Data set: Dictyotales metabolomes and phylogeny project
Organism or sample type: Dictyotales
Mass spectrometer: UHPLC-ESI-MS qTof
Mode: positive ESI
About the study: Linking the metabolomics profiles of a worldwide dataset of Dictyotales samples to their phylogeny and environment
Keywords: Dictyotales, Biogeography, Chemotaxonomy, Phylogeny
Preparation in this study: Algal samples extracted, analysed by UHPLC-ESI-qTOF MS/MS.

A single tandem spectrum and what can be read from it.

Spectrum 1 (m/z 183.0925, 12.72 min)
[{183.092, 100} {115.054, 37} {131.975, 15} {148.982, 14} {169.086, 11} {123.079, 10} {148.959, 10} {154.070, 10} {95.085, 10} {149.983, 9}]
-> The ion is C12H11N2+. This scan alone may not settle the call.
